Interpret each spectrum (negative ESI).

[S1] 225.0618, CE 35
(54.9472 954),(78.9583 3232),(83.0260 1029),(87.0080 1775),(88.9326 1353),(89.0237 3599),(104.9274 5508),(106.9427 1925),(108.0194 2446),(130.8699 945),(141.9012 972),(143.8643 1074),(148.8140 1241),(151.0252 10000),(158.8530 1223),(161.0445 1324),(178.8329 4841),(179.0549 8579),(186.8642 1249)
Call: The ion is C7H13O8-. The spectrum may be mixed. Observed at 116 s.

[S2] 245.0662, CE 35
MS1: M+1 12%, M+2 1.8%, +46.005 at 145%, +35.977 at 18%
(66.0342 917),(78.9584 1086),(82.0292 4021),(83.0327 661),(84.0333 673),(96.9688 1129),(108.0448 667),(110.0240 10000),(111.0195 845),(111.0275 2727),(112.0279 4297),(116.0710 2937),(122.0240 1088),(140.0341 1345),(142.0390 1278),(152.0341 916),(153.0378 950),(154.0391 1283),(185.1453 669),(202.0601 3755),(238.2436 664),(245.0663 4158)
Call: Not annotated. Observed at 127 s.

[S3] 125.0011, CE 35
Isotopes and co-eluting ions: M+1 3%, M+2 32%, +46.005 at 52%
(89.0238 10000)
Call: Ion formula probably C3H6ClO3-. Observed at 79 s.
Fragment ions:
- 89.0238 C3H5O3- loss of HCl

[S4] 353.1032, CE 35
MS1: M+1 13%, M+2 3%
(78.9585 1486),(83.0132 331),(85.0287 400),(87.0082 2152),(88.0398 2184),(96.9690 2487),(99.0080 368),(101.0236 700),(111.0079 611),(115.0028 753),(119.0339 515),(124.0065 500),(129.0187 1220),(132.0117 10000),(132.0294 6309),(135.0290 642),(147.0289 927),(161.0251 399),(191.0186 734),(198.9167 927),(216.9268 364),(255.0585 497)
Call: Formula candidates: C12H21N2O8S- (score 0.48, explains 77%). Observed at 50 s.

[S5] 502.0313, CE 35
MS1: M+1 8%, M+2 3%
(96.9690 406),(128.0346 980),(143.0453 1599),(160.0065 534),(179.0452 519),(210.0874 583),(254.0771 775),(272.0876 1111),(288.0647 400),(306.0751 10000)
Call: Not annotated. Observed at 81 s.

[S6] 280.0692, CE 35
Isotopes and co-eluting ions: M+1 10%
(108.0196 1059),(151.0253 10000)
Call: C10H10N5O5-; most likely C10H11N5O5 as [M-H]-. No structure assigned. Likely class: Carboxylic acids and derivatives. Observed at 117 s.
Fragment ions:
- 151.0253 C5H3N4O2-
- 108.0196 C4H2N3O-

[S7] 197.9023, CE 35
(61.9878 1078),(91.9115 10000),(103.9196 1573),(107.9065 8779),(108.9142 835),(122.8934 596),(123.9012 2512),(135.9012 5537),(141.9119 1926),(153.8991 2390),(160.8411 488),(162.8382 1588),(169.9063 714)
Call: Reads as inorganic or metal-containing ion. The spectrum may be mixed. Observed at 29 s.

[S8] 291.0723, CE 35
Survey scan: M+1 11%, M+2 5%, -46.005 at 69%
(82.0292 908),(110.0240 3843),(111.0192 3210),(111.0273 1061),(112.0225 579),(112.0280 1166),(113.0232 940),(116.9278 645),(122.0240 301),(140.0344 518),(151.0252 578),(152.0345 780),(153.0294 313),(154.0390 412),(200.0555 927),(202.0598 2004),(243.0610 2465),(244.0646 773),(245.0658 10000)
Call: Mass differences fit CH2O2 to 245.0658. Observed at 126 s.

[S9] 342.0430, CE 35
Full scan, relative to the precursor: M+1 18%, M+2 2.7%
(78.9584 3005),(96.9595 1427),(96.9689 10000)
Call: Reads as inorganic or metal-containing ion. Observed at 127 s.

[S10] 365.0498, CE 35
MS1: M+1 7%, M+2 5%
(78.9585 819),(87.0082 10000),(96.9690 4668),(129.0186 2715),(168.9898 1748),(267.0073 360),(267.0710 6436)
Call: Mass differences fit H3PO4 to 267.0710. Formula candidates: C9H18O13P- (score 0.89, explains 89%); C10H14N4O9P- (score 0.10, explains 96%). The first would be C9H19O13P as [M-H]-. If C9H18O13P-: main product ions: 267.0710 C9H15O9-, 168.9898 C3H6O6P-, 129.0186 C5H5O4-, 96.9690 H2O4P-, 87.0082 C3H3O3-, 78.9585 O3P-. Observed at 56 s.

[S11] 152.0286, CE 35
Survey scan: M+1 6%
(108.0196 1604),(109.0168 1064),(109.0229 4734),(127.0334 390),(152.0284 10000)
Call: Mass differences fit HNCO to 109.0229. Observed at 121 s.

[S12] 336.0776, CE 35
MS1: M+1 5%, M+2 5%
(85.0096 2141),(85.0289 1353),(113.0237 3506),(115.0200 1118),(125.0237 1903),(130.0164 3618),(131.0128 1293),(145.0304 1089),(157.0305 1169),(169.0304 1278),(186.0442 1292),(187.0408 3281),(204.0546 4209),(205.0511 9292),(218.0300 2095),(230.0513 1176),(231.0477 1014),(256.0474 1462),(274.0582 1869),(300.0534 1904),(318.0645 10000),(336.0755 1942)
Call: Mass differences fit H2O to 318.0645, 2 H2O to 300.0534. Observed at 46 s.

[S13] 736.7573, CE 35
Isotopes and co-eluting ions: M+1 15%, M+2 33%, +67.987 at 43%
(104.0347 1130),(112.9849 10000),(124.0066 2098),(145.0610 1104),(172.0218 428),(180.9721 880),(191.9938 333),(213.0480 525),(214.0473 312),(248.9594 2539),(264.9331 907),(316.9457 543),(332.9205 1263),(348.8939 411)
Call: Unassigned. Observed at 39 s.

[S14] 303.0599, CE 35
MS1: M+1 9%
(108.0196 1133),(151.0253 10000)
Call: The ion is C10H7N8O4-. Observed at 119 s.
Fragment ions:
- 151.0253 C5H3N4O2-
- 108.0196 C4H2N3O-

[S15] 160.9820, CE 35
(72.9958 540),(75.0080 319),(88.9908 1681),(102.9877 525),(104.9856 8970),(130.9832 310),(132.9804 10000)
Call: Reads as inorganic or metal-containing ion. The spectrum may be mixed. Observed at 34 s.

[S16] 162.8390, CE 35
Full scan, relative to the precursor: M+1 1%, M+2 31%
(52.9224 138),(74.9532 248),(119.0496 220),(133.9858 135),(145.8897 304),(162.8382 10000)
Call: Reads as inorganic or metal-containing ion. Observed at 14 s.

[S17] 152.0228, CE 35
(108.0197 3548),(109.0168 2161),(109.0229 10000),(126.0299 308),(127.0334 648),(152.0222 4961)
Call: No confident match or formula. The spectrum may be mixed. Observed at 119 s.

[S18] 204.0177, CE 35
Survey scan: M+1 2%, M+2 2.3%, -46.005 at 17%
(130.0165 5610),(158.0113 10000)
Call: Reads as metal adduct ion. Observed at 45 s.

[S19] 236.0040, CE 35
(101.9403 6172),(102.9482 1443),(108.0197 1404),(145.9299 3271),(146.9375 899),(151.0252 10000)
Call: Ion formula probably C5H3N5NaO5-. This ion alone may not settle the call. The spectrum may be mixed. Observed at 123 s.
Fragment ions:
- 108.0197 C4H2N3O-

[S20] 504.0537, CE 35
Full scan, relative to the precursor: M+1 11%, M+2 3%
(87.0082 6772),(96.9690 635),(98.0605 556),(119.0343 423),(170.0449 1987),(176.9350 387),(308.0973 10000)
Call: Unassigned. Observed at 65 s.

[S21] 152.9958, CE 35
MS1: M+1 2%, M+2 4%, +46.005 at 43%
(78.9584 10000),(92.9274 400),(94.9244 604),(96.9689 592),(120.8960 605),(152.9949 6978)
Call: Reads as inorganic or metal-containing ion. Observed at 97 s.

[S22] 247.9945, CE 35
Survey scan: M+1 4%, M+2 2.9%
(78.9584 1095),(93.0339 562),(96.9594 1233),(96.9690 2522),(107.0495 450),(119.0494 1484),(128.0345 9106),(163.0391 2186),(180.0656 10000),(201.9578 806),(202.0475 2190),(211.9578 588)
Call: The ion is C5H8NNaO7P-. This ion alone may not settle the call. Some main peaks are unassigned, so the spectrum may be mixed. Observed at 116 s.

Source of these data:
Organism or sample type: Homo sapiens
Instrument: Thermo Fusion Tribrid Orbitrap
Clinical group: non-IBD control
Treatment: none (non-IBD control)
Material: colon biopsy
Sample: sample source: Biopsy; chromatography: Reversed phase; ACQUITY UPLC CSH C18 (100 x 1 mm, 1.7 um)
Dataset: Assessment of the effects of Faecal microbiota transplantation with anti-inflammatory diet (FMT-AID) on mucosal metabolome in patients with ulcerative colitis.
